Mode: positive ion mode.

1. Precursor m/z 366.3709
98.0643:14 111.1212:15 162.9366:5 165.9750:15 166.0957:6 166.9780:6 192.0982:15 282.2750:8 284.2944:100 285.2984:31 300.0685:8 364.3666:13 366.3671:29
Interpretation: Composition C24H48NO+; not identified further. This scan alone may not settle the call. It comes off at 9.7 min.

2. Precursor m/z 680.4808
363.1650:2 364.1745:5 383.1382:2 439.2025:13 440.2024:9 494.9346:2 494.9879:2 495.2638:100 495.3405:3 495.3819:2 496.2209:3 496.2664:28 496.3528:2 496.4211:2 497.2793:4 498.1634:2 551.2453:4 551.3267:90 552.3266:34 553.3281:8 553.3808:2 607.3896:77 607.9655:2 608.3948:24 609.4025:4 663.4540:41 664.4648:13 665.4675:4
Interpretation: Tentative composition C42H67NO4P+. Likely class: Organic phosphoric acids and derivatives. Confidence 0.86. It comes off at 10.3 min.
Peak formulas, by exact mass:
- 439.2025 C26H32O4P+
- 495.2638 C30H40O4P+
- 551.3267 C34H48O4P+
- 552.3266 C33H47NO4P+
- 607.3896 C38H56O4P+
- 663.4540 C42H64O4P+

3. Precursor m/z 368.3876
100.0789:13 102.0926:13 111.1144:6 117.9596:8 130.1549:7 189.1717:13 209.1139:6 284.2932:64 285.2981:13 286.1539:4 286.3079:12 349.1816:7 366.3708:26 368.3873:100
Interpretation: Tentatively N-hexyloctadecanamide, CCCCCCCCCCCCCCCCCC(=O)NCCCCCC or a related isomer (C24H49NO, [M+H]+). Confidence 0.51. It comes off at 9.7 min.
Peak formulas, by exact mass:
- 102.0926 C5H12NO+
- 284.2932 C18H38NO+
- 286.3079 C18H40NO+
- 368.3873 C24H50NO+ (precursor)
Ranked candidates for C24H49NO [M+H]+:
- N-hexyloctadecanamide, CCCCCCCCCCCCCCCCCC(=O)NCCCCCC 0.35
- other 0.65

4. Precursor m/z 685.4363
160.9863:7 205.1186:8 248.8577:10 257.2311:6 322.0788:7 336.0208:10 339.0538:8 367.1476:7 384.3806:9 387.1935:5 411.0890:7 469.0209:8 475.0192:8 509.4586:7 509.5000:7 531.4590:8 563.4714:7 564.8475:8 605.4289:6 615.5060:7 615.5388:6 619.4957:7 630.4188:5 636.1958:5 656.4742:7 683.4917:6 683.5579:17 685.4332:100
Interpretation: Composition C42H63NaO4P+; not identified further. This ion alone may not settle the call. It comes off at 10.3 min.

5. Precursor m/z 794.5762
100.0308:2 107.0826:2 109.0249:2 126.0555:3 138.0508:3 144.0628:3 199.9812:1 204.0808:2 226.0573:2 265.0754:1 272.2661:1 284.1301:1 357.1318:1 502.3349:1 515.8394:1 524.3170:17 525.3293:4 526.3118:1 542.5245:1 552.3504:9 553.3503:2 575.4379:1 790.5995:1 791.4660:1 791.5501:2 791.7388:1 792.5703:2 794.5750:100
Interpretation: Tentative composition C45H80NO10+. Confidence 0.53. It comes off at 9.9 min.
Peak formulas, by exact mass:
- 204.0808 C15H10N+
- 226.0573 C6H12NO8+
- 284.1301 C17H18NO3+
- 357.1318 C20H21O6+
- 502.3349 C26H48NO8+
- 524.3170 C28H46NO8+
- 552.3504 C30H50NO8+
- 794.5750 C45H80NO10+ (precursor)

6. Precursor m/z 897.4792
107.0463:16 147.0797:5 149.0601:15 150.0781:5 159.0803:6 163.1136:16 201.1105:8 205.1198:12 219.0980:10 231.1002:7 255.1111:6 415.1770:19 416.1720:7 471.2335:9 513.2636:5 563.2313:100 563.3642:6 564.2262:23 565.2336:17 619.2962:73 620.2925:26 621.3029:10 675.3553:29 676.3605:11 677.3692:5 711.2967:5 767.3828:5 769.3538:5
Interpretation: Tentative composition C53H69O12+. Confidence 0.57. It comes off at 9.8 min.
Peak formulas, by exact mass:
- 147.0797 C10H11O+
- 149.0601 C9H9O2+
- 159.0803 C11H11O+
- 201.1105 C10H17O4+
- 231.1002 C14H15O3+
- 415.1770 C23H27O7+
- 513.2636 C33H37O5+
- 563.2313 C32H35O9+
- 563.3642 C43H47+
- 675.3553 C40H51O9+
- 677.3692 C40H53O9+
- 767.3828 C46H55O10+
- 769.3538 C45H53O11+
Ranked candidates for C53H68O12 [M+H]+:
- CC(C)(C)c1cc(CCC(=O)OCC(COC(=O)CCc2ccc(O)cc2)(COC(=O)CCc2ccc(O)cc2)COC(=O)CCc2cc(C(C)(C)C)c(O)c(C(C)(C)C)c2)ccc1O (in silico) 0.14
- other 0.86

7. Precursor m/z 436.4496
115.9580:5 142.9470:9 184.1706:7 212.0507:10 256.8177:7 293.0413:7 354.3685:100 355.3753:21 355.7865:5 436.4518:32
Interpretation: Tentative composition C29H58NO+. This scan alone may not settle the call. Some main peaks are unassigned, so the spectrum may be mixed. It comes off at 10.3 min.

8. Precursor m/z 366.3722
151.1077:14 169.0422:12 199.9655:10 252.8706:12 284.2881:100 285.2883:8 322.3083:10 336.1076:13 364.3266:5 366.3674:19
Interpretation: Composition C24H48NO+; not identified further. This scan alone may not settle the call. Some main peaks are unassigned, so the spectrum may be mixed. It comes off at 9.8 min.

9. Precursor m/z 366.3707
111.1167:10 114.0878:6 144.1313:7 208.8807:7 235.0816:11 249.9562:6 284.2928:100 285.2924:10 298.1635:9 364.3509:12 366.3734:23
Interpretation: [M+H]+ of C24H47NO; probably N-cyclohexyloctadecanamide, CCCCCCCCCCCCCCCCCC(=O)NC1CCCCC1 or a near isomer. This scan alone may not settle the call. Confidence 0.73. It comes off at 9.7 min.
Peak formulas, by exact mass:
- 111.1167 C8H15+
- 284.2928 C18H38NO+
- 366.3734 C24H48NO+ (precursor)
Ranked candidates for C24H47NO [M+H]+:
- N-cyclohexyloctadecanamide, CCCCCCCCCCCCCCCCCC(=O)NC1CCCCC1 0.73
- other 0.27

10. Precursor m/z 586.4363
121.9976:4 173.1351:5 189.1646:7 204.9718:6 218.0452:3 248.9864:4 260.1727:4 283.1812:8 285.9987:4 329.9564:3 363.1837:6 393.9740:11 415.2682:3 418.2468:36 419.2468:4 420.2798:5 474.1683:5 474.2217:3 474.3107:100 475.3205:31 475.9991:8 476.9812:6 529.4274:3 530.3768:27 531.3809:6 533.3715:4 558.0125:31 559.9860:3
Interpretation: Ion C36H61NO3P+, likely [M+H]+ of C36H60NO3P; structure open. Likely class: Benzene and substituted derivatives. This scan alone may not settle the call. Confidence 0.77. It comes off at 9.8 min.
Peak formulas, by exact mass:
- 189.1646 C14H21+
- 418.2468 C24H37NO3P+
- 474.3107 C28H45NO3P+
- 530.3768 C32H53NO3P+
Ranked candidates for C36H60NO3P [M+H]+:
- CCCCN(CCCC)P(=O)(Oc1ccc(C(C)(C)C)cc1C(C)(C)C)Oc1ccc(C(C)(C)C)cc1C(C)(C)C (in silico) 0.09
- CC(C)(C)c1cc(C(C)(C)C)c(OP(N)(=O)Oc2c(C(C)(C)C)cc(C(C)(C)C)cc2C(C)(C)C)c(C(C)(C)C)c1 (in silico) 0.03
- other 0.88

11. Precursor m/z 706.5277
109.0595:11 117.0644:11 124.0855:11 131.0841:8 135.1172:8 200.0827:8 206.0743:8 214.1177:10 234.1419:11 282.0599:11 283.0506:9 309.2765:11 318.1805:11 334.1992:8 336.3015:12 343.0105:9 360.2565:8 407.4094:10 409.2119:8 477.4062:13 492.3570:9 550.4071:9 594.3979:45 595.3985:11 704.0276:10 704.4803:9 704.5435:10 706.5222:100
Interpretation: Small ions: 135.1172 C10H15+, 117.0644 C4H9N2O2+. No confident formula. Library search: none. It comes off at 9.7 min.

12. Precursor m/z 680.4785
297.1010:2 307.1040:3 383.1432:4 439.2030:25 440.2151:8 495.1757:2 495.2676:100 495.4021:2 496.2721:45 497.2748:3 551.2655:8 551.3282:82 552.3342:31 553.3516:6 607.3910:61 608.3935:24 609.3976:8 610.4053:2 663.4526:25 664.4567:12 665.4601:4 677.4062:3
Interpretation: Likely Tris(2,4-di-tert-butylphenyl)phosphate, CC(C)(C)c1ccc(OP(=O)(Oc2ccc(C(C)(C)C)cc2C(C)(C)C)Oc2ccc(C(C)(C)C)cc2C(C)(C)C)c(C(C)(C)C)c1 (C42H63O4P, [M+NH4]+). Likely class: Organic phosphoric acids and derivatives. Confidence 0.79. It comes off at 10.4 min.
Peak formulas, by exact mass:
- 383.1432 C22H24O4P+
- 439.2030 C26H32O4P+
- 495.2676 C30H40O4P+
- 551.3282 C34H48O4P+
- 607.3910 C38H56O4P+
- 663.4526 C42H64O4P+
Ranked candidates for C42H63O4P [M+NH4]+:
- Tris(2,4-di-tert-butylphenyl)phosphate, CC(C)(C)c1ccc(OP(=O)(Oc2ccc(C(C)(C)C)cc2C(C)(C)C)Oc2ccc(C(C)(C)C)cc2C(C)(C)C)c(C(C)(C)C)c1 0.79
- other 0.21

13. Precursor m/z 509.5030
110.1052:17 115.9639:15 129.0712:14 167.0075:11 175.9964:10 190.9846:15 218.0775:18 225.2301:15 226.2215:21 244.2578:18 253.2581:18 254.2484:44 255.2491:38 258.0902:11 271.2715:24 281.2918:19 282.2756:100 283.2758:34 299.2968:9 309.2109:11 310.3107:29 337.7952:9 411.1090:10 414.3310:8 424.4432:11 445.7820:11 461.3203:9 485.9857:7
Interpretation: Composition C32H65N2O2+; not identified further. This scan alone may not settle the call. Some main peaks are unassigned, so the spectrum may be mixed. It comes off at 9.7 min.

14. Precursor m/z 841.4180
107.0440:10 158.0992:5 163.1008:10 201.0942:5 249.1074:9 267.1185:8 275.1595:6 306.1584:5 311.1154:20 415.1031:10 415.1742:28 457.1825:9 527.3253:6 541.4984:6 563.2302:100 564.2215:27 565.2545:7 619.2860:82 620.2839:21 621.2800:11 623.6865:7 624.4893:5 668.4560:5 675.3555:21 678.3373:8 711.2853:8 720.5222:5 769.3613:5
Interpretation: Tentatively CC(C)(C)c1cc(CCC(=O)OCC(COC(=O)CCc2ccc(O)cc2)(COC(=O)CCc2ccc(O)cc2)COC(=O)CCc2ccc(O)cc2)cc(C(C)(C)C)c1O (C49H60O12, [M+H]+). Likely class: Carboxylic acids and derivatives. This scan alone may not settle the call. Confidence 0.59. It comes off at 9.8 min.
Peak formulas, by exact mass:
- 267.1185 C21H15+
- 415.1031 C21H19O9+
- 415.1742 C23H27O7+
- 527.3253 C28H47O9+
- 563.2302 C32H35O9+
- 565.2545 C36H37O6+
- 619.2860 C36H43O9+
- 621.2800 C39H41O7+
- 675.3555 C40H51O9+
- 711.2853 C41H43O11+
- 769.3613 C45H53O11+
Ranked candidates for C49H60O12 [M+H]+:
- CC(C)(C)c1cc(CCC(=O)OCC(COC(=O)CCc2ccc(O)cc2)(COC(=O)CCc2ccc(O)cc2)COC(=O)CCc2ccc(O)cc2)cc(C(C)(C)C)c1O 0.59
- other 0.41

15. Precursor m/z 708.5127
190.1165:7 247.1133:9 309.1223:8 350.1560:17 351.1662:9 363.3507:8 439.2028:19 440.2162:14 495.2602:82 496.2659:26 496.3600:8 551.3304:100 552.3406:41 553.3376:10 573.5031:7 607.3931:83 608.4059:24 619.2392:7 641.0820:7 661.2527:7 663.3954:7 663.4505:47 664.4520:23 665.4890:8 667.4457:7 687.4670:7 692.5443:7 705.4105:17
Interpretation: Candidate ion formulas, none certain: C37H75NO9P+, score 0.11. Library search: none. It comes off at 10.3 min.

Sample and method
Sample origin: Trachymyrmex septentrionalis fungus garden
Mass spectrometer: maXis
Method: reverse phase C18, ESI positive, maXis Q-TOF
Latitude and longitude as deposited: 34.58 N, 78.45 W
Material: fungus garden
Extract: dichloromethane-methanol 2:1
Data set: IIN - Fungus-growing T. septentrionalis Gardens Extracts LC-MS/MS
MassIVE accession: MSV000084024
